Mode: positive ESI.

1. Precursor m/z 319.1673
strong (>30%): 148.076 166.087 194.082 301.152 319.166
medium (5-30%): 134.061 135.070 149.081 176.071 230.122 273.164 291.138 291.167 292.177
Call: Ion C17H23N2O4+, likely [M+H]+ of C17H22N2O4; structure open. Confidence 0.88. It comes off at 218 s.
Fragment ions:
- m/z 319.166 C17H23N2O4+ (precursor)
- m/z 194.082 C10H12NO3+
- m/z 176.071 C10H10NO2+
- m/z 166.087 C9H12NO2+
- m/z 148.076 C9H10NO+
- m/z 134.061 C8H8NO+

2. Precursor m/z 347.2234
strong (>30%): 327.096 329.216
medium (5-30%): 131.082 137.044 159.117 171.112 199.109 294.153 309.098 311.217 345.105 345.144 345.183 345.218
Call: Best ion formula, uncertain: C21H31O4+. Much of the strong signal is not assigned to this ion. It comes off at 213 s.

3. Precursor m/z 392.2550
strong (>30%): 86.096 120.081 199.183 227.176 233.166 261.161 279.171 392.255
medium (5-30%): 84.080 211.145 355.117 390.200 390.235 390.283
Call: Best ion formula, uncertain: C21H34N3O4+. Confidence 0.82. It comes off at 215 s.
Chance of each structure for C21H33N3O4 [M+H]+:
- Ile-Phe-Ile, CCC(C)C(N)C(=O)NC(Cc1ccccc1)C(=O)NC(C(=O)O)C(C)CC (0.07)
- Ile-Phe-Leu, CCC(C)C(N)C(=O)NC(Cc1ccccc1)C(=O)NC(CC(C)C)C(=O)O (0.06)
- Phe-Leu-Ile, CCC(C)C(NC(=O)C(CC(C)C)NC(=O)C(N)Cc1ccccc1)C(=O)O (0.05)
- Leu-Phe-Ile, CCC(C)C(NC(=O)C(Cc1ccccc1)NC(=O)C(N)CC(C)C)C(=O)O (0.05)
- Ile-Ile-Phe, CCC(C)C(N)C(=O)NC(C(=O)NC(Cc1ccccc1)C(=O)O)C(C)CC (0.04)
- none of these (0.73)
Fragment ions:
- m/z 392.255 C21H34N3O4+ (precursor)
- m/z 279.171 C15H23N2O3+
- m/z 261.161 C15H21N2O2+
- m/z 233.166 C14H21N2O+
- m/z 227.176 C12H23N2O2+
- m/z 211.145 C11H19N2O2+
- m/z 120.081 C8H10N+
- m/z 86.096 C5H12N+
- m/z 84.080 C5H10N+

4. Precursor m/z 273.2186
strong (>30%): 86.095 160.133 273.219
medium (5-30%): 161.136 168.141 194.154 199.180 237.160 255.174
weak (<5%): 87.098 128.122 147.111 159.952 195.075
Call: Best ion formula, uncertain: C14H29N2O3+. A better scan would help confirm this. It comes off at 214 s.

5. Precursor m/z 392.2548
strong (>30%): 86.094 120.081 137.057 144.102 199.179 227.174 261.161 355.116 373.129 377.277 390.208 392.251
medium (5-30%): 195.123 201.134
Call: Best ion formula, uncertain: C21H34N3O4+. Confidence 0.57. It comes off at 216 s.
Chance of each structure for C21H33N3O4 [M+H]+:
- Leu-Leu-Phe, CC(C)CC(N)C(=O)NC(CC(C)C)C(=O)NC(Cc1ccccc1)C(=O)O (0.14)
- Leu-Phe-Leu, CC(C)CC(N)C(=O)NC(Cc1ccccc1)C(=O)NC(CC(C)C)C(=O)O (0.06)
- Ile-Phe-Leu, CCC(C)C(N)C(=O)NC(Cc1ccccc1)C(=O)NC(CC(C)C)C(=O)O (0.05)
- Leu-Ile-Phe, CCC(C)C(NC(=O)C(N)CC(C)C)C(=O)NC(Cc1ccccc1)C(=O)O (0.03)
- none of these (0.72)
Fragment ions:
- m/z 392.251 C21H34N3O4+ (precursor)
- m/z 261.161 C15H21N2O2+
- m/z 227.174 C12H23N2O2+
- m/z 199.179 C11H23N2O+
- m/z 144.102 C7H14NO2+
- m/z 120.081 C8H10N+

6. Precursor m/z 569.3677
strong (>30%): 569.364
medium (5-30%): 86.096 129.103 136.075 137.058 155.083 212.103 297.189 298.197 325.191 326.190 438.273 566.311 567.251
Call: Fragments with one fitting formula: 129.103 C6H13N2O+, 86.096 C5H12N+. Commonly read as 86.096 (leucine or isoleucine immonium), though other structures fit. It comes off at 218 s.

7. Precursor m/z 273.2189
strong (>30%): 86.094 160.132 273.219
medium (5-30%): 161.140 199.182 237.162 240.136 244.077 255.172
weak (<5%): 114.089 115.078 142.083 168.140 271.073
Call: Ion C14H29N2O3+, likely [M+H]+ of C14H28N2O3; structure open. Likely class: Carboxylic acids and derivatives. A better scan would help confirm this. Confidence 0.73. It comes off at 213 s.
Fragment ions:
- m/z 273.219 C14H29N2O3+ (precursor)
- m/z 199.182 C11H23N2O+
- m/z 168.140 C10H18NO+
- m/z 160.132 C8H18NO2+

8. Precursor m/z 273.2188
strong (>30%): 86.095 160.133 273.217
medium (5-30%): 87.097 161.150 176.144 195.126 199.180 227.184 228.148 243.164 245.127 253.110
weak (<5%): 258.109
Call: Best ion formula, uncertain: C14H29N2O3+. Likely class: Carboxylic acids and derivatives. Confidence 0.54. It comes off at 219 s.
Fragment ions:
- m/z 273.217 C14H29N2O3+ (precursor)
- m/z 199.180 C11H23N2O+
- m/z 176.144 C12H18N+
- m/z 160.133 C8H18NO2+
- m/z 86.095 C5H12N+

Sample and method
Species: Mus musculus
Mass spectrometer: maXis
Preparation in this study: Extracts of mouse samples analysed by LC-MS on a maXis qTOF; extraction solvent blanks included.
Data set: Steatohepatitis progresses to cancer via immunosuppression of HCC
Tags: HCC, NAFLD, NASH
Repository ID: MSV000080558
